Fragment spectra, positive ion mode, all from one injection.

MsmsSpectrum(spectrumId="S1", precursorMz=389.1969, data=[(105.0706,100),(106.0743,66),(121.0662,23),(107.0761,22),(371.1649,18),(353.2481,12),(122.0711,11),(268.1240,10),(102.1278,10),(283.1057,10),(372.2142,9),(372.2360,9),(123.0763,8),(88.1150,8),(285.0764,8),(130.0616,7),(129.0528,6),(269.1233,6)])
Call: Low-mass fragments fit 105.0706 C8H9+, 102.1278 C6H16N+. Formula: undetermined. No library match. RT = 0.5 min

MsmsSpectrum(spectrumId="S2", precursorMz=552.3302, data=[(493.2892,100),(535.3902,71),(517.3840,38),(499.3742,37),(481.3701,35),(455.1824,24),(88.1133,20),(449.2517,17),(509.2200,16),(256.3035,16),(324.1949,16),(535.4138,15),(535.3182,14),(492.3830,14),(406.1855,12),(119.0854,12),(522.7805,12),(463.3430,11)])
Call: Low-mass fragments fit 119.0854 C9H11+, 88.1133 C5H14N+. Formula: undetermined. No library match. RT = 1.5 min

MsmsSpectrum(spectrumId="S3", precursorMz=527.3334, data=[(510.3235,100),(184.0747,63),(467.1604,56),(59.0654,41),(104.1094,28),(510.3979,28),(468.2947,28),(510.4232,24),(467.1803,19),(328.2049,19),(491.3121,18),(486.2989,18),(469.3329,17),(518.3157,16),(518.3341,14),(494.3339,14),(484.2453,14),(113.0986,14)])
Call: Losses from the precursor: 2 H2O to 491.3121. Formula: undetermined. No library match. RT = 1.6 min

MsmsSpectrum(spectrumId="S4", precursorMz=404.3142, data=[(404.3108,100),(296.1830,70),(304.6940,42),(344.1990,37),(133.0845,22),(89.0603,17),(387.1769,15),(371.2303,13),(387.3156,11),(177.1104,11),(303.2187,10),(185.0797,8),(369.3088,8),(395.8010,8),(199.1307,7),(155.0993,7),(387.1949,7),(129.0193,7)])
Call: Low-mass fragments fit 129.0193 C5H5O4+, 89.0603 C4H9O2+. Formula: undetermined. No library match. RT = 1.8 min

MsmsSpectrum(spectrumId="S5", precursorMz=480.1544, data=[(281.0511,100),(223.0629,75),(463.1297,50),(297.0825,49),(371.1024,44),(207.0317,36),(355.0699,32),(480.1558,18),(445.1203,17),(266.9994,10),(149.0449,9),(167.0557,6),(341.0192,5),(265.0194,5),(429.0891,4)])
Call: Losses from the precursor: NH3 to 463.1297, H2O + NH3 to 445.1203. Formula: undetermined. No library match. RT = 2.1 min

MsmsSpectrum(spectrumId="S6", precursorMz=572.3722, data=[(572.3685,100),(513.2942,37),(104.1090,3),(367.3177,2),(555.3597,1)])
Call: Tentative composition C28H56NNaO7P+. This scan alone may not settle the call. Estimated probability 0.61. RT = 2.5 min.
Assigned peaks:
367.3177 C21H44NaO3+
513.2942 C25H47NaO7P+ (C3H9N lost)
572.3685 C28H56NNaO7P+ (precursor)

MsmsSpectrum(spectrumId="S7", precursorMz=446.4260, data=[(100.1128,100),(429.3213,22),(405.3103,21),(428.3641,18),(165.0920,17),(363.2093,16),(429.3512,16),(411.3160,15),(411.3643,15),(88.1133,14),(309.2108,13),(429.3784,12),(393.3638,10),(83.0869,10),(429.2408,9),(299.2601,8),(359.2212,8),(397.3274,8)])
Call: Low-mass fragments fit 100.1128 C6H14N+, 88.1133 C5H14N+. Formula: undetermined. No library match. RT = 2.7 min

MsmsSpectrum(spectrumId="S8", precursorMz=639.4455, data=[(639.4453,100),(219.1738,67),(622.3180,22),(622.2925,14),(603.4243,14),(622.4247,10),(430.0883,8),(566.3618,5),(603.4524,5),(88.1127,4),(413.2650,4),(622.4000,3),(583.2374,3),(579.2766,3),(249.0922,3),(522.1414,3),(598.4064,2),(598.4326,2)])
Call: Losses from the precursor: 2 H2O to 603.4243. Low-mass fragments fit 88.1127 C5H14N+. Formula: undetermined. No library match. RT = 4.4 min

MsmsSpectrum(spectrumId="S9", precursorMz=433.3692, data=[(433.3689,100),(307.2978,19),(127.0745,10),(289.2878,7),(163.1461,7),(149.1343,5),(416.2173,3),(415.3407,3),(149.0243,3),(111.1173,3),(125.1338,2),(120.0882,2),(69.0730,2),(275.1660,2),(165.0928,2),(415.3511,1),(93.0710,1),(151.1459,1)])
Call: Low-mass fragments fit 125.1338 C9H17+, 111.1173 C8H15+, 93.0710 C7H9+. Ranked ion formulas (unconfirmed): C28H49O3+ 0.47. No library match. RT = 5.4 min

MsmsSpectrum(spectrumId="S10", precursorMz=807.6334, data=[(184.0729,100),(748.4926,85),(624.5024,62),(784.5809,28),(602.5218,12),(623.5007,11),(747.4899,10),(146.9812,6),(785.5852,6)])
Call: Tentatively the lipid SM 42:5;O2 (C47H87N2O6P, [M+H]+). Estimated probability 0.67. RT = 6.4 min.
Assigned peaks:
184.0729 C5H15NO4P+
624.5024 C36H69N2O4P+•

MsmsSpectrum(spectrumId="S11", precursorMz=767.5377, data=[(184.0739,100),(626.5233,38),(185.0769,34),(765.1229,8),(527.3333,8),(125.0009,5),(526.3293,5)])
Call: The ion is C43H77NO8P+. What was isolated is the M+1 isotope of that ion. Estimated probability 0.94. RT = 6.5 min

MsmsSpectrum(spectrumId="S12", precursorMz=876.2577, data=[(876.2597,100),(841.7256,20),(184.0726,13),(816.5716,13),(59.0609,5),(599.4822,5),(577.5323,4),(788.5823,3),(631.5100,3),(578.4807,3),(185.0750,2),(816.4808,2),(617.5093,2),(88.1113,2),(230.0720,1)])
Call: Low-mass fragments fit 88.1113 C5H14N+, 59.0609 C2H7N2+. Formula: undetermined. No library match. RT = 9.0 min

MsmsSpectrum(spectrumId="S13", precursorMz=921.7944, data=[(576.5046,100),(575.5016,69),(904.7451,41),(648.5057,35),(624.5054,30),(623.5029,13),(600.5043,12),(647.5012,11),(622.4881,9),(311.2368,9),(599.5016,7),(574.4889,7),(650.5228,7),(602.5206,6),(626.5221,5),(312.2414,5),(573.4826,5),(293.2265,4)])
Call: Tentative composition C58H106NaO6+. This ion alone may not settle the call. RT = 10.0 min

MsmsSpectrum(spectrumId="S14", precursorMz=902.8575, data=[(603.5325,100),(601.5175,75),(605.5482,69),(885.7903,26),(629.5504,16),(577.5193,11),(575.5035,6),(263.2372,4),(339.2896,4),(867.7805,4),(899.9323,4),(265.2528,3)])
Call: Formula: undetermined. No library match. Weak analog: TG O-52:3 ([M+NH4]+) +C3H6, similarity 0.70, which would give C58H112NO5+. RT = 10.6 min

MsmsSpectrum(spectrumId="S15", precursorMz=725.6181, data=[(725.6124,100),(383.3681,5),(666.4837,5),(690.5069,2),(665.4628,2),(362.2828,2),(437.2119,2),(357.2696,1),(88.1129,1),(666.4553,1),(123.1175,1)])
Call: Low-mass fragments fit 123.1175 C9H15+, 88.1129 C5H14N+. Formula: undetermined. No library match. RT = 11.1 min

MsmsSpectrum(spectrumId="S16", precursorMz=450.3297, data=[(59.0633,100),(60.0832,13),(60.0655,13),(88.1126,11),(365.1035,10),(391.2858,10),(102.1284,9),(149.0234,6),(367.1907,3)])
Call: Low-mass fragments fit 102.1284 C6H16N+, 88.1126 C5H14N+. Formula: undetermined. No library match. RT = 15.3 min

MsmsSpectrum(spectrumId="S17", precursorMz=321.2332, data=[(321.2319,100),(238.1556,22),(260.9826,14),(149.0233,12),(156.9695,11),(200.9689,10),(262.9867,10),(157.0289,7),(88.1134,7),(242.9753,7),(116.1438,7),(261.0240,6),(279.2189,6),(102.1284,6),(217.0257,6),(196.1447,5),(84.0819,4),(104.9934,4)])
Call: Low-mass fragments fit 116.1438 C7H18N+, 102.1284 C6H16N+, 88.1134 C5H14N+, 84.0819 C5H10N+. Formula: undetermined. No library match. RT = 17.5 min

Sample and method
Run type: pooled QC
Method: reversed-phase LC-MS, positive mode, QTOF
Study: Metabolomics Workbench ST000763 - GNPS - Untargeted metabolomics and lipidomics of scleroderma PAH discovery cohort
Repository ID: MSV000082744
